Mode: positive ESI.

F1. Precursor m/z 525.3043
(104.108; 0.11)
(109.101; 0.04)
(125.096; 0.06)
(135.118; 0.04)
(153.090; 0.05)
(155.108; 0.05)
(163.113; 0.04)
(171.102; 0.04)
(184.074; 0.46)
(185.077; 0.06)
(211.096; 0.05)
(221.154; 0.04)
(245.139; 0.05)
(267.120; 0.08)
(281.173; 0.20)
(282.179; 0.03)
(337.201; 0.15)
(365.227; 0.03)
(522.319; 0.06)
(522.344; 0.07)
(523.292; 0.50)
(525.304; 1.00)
Small ions: 171.102 C9H15O3+, 109.101 C8H13+. Retention 433 s.

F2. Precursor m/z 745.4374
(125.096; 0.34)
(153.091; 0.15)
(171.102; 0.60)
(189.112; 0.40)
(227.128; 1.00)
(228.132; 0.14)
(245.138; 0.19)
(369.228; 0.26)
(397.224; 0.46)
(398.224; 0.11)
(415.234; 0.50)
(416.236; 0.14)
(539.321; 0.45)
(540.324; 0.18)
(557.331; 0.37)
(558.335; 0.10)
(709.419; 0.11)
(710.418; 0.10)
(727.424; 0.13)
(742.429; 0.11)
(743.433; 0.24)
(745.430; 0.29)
Ion formula probably C38H65O14+. (p = 0.50). Retention 435 s.
Assigned peaks: 153.091 C9H13O2+ | 171.102 C9H15O3+ | 189.112 C9H17O4+ | 227.128 C12H19O4+ | 245.138 C12H21O5+ | 369.228 C20H33O6+ | 398.224 C28H30O2+• | 415.234 C21H35O8+ | 539.321 C29H47O9+ | 709.419 C38H61O12+ | 745.430 precursor

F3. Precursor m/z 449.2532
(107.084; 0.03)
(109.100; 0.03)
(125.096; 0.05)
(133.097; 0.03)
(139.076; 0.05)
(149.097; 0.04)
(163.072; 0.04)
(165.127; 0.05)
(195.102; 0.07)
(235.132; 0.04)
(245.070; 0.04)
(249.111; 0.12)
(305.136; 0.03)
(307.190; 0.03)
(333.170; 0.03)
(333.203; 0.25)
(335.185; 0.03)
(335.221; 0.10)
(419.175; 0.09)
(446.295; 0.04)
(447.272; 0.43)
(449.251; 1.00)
Small ions: 149.097 C10H13O+, 139.076 C8H11O2+, 133.097 C5H13N2O2+. Retention 435 s.

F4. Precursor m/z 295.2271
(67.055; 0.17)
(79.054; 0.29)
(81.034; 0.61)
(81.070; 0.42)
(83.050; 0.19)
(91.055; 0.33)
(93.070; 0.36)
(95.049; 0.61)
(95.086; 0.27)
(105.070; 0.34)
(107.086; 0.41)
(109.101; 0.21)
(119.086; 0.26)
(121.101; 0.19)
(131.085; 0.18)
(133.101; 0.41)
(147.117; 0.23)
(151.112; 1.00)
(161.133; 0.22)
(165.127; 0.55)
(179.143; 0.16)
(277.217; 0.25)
A weak lead: FA 18:3;O, C18H30O3, [M+H]+. (p = 0.51). Retention 443 s.
Assigned peaks: 79.054 C6H7+ | 81.034 C5H5O+ | 81.070 C6H9+ | 83.050 C5H7O+ | 91.055 C7H7+ | 93.070 C7H9+ | 95.049 C6H7O+ | 95.086 C7H11+ | 105.070 C8H9+ | 107.086 C8H11+ | 109.101 C8H13+ | 119.086 C9H11+ | 121.101 C9H13+ | 131.085 C10H11+ | 133.101 C10H13+ | 147.117 C11H15+ | 151.112 C10H15O+ | 161.133 C12H17+ | 165.127 C11H17O+ | 179.143 C12H19O+ | 277.217 C18H29O2+

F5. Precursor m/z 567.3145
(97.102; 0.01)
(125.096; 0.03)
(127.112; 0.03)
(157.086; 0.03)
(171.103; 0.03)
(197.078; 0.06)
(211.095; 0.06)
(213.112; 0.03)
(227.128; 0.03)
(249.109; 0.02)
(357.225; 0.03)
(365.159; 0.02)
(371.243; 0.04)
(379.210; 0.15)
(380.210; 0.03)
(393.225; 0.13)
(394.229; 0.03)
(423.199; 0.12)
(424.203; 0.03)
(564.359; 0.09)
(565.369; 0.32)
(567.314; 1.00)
Ion formula probably C28H48NaO10+. (p = 0.68). Retention 444 s.
Assigned peaks: 97.102 C7H13+ | 127.112 C8H15O+ | 157.086 C8H13O3+ | 171.103 C9H15O3+ | 197.078 C8H14NaO4+ | 211.095 C9H16NaO4+ | 213.112 C11H17O4+ | 227.128 C12H19O4+ | 249.109 C12H18NaO4+ | 357.225 C17H34NaO6+ | 371.243 C20H35O6+ | 379.210 C19H32NaO6+ | 393.225 C20H34NaO6+ | 423.199 C20H32NaO8+ | 567.314 precursor

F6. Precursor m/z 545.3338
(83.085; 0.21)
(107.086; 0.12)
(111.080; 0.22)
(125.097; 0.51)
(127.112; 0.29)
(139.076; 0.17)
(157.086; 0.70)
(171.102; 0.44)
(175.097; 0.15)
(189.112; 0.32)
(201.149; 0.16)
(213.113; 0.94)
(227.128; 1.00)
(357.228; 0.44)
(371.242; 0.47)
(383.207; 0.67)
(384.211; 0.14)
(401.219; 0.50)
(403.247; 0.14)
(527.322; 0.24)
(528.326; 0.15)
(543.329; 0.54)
Ranked ion formulas (unconfirmed): C28H49O10+, score 0.59; C29H45N4O6+, score 0.29. The first would be C28H48O10 as [M+H]+. Under C28H49O10+: assigned ions: 527.322 C28H47O9+, 401.219 C20H33O8+, 383.207 C20H31O7+, 371.242 C20H35O6+, 357.228 C19H33O6+, 227.128 C12H19O4+, 213.113 C11H17O4+, 201.149 C11H21O3+, 189.112 C9H17O4+, 175.097 C8H15O4+, 171.102 C9H15O3+, 157.086 C8H13O3+, 139.076 C8H11O2+, 127.112 C8H15O+, 111.080 C7H11O+, 107.086 C8H11+, 83.085 C6H11+. Retention 444 s.

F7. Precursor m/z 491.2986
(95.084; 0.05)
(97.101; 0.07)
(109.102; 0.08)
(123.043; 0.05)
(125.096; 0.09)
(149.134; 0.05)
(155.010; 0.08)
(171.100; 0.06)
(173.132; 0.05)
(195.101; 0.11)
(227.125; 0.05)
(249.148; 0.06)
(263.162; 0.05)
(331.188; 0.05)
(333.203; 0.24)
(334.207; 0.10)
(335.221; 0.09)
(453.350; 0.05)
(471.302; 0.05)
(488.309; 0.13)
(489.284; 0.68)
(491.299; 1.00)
Ion formula probably C26H44NaO7+. Retention 446 s.

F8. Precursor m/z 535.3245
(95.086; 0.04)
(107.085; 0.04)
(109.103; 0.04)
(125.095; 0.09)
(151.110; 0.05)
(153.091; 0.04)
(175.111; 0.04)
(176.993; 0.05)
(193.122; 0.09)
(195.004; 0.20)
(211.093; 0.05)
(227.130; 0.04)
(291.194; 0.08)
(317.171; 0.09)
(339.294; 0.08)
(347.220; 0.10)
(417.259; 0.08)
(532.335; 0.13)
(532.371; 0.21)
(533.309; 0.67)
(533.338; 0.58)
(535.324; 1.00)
Ion formula probably C28H48NaO8+. Another ion of the same compound would help confirm this. Retention 446 s.

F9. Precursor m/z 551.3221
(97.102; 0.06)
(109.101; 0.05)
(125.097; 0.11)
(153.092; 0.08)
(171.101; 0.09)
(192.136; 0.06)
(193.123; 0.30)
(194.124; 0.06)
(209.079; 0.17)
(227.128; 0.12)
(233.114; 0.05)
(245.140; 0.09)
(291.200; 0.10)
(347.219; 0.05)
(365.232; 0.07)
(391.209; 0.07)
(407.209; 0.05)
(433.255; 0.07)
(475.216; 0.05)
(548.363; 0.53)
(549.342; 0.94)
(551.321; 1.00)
Small ions: 153.092 C9H13O2+, 109.101 C8H13+. Retention 447 s.

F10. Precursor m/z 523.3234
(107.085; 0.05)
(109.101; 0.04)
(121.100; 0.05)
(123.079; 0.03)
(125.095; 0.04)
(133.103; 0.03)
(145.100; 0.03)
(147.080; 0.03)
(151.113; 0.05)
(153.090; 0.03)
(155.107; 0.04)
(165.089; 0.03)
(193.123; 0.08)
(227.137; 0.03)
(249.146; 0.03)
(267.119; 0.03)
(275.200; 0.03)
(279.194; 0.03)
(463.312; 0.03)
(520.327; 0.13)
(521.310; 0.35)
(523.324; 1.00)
Small ions: 155.107 C9H15O2+, 109.101 C8H13+. Retention 447 s.

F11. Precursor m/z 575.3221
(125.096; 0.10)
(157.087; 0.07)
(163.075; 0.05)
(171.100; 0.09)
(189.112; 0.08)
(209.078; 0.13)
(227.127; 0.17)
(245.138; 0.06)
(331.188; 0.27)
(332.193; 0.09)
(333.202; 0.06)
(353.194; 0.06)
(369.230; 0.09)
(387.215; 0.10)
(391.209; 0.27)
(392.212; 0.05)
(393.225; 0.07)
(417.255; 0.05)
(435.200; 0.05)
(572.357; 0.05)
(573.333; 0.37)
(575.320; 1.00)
Unknown. Retention 448 s.

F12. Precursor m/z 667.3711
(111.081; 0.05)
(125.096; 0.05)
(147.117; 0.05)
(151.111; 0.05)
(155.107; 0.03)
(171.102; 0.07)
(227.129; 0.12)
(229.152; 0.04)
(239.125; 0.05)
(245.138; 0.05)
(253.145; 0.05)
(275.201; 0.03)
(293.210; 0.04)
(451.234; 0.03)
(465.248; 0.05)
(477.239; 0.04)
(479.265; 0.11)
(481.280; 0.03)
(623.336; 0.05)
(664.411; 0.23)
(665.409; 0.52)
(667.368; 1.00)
Small ions: 171.102 C9H15O3+, 155.107 C9H15O2+, 147.117 C11H15+. Retention 448 s.

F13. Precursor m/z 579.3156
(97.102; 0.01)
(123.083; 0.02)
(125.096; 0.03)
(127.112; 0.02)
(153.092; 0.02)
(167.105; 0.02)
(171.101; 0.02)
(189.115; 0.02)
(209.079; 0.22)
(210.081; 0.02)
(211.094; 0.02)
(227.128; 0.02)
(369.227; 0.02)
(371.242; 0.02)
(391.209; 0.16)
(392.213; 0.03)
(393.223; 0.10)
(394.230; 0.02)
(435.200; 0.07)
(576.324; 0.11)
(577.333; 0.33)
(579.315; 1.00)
Small ions: 171.101 C9H15O3+, 127.112 C8H15O+. Retention 451 s.

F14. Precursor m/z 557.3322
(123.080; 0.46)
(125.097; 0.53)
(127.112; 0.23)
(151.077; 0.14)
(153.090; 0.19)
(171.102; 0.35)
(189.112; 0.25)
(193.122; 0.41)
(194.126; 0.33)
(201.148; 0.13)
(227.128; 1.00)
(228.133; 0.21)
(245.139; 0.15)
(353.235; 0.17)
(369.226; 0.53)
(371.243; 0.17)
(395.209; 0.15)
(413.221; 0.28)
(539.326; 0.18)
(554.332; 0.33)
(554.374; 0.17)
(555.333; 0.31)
Small ions: 171.102 C9H15O3+, 127.112 C8H15O+, 123.080 C8H11O+. Retention 451 s.

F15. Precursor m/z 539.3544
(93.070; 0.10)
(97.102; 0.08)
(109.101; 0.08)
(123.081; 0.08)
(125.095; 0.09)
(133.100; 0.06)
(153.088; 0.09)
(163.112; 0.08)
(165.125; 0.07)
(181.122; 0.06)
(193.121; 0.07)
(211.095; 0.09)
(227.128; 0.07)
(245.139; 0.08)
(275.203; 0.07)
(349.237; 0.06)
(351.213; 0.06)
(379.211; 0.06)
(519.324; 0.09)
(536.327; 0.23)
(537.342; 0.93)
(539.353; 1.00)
Small ions: 163.112 C11H15O+, 123.081 C8H11O+, 109.101 C8H13+, 97.102 C7H13+, 93.070 C7H9+. Retention 451 s.

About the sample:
Source: Homo sapiens
Instrument: maXis
Study design: Untargeted metabolomics of human fecal and plasma samples, a subset of two larger datasets, matched between the two sample types.
Preparation in this study: C18 reversed-phase UPLC coupled to a Bruker Daltonics maXis Impact QTOF mass spectrometer for untargeted metabolomics.
Method: C18 RP-UPLC, Bruker maXis Impact
Project: ONR Fecal match - ONR Plasma match
Keywords: human feces, human plasma
